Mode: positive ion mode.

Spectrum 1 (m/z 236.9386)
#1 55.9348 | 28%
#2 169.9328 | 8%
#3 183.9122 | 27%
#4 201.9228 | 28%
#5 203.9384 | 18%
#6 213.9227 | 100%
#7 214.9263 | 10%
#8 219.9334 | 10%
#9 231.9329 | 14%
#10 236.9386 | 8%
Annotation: Likely inorganic or metal-containing ion. RT 0.1 min.

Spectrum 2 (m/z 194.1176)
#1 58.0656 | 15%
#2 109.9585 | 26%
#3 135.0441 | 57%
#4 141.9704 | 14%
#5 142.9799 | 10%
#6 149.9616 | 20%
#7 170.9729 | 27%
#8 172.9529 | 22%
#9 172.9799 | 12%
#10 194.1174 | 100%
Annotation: Tentative composition C11H16NO2+. RT 0.1 min.

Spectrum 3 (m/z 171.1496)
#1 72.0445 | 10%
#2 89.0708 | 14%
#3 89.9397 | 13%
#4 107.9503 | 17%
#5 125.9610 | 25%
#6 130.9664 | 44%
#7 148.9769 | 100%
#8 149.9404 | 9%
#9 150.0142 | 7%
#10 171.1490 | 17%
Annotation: Tentative composition C9H19N2O+. This scan alone may not settle the call. Some main peaks are unassigned, so the spectrum may be mixed. RT 0.0 min.

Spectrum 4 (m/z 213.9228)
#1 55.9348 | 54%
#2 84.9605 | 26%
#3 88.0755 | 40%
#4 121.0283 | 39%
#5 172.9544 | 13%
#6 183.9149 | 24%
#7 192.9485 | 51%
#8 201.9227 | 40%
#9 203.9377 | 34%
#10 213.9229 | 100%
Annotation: Likely inorganic or metal-containing ion. This scan alone may not settle the call. RT 0.1 min.

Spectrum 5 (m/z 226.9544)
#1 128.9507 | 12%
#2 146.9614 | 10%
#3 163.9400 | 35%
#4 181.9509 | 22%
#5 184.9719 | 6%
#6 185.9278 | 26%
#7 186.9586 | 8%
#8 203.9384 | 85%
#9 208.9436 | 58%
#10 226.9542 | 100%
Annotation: Likely inorganic or metal-containing ion. RT 0.1 min.

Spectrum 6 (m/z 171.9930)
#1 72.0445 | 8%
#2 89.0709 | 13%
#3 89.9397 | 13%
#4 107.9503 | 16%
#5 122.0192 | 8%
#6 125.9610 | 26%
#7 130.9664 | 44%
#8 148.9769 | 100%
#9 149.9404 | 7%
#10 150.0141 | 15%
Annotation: Likely inorganic or metal-containing ion. RT 0.1 min.

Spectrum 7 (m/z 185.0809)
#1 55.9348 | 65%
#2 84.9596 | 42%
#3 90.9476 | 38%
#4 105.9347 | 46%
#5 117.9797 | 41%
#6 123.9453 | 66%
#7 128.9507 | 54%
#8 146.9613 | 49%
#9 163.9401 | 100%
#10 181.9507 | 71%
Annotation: Likely inorganic or metal-containing ion. RT 0.1 min.

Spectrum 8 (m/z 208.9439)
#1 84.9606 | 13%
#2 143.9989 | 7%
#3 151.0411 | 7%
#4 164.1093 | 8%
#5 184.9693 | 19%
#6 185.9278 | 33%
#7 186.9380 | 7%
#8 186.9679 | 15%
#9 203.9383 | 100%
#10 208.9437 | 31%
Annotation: Likely inorganic or metal-containing ion. RT 0.1 min.

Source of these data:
Sample origin: Homo sapiens
MS platform: Q Exactive
Preparation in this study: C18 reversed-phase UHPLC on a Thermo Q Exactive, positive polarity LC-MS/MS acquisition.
Material: blood plasma
Method: C18 RP-UHPLC, positive mode, Q Exactive
Dataset: ONR HumanStudy
Tags: Sleep
Accession: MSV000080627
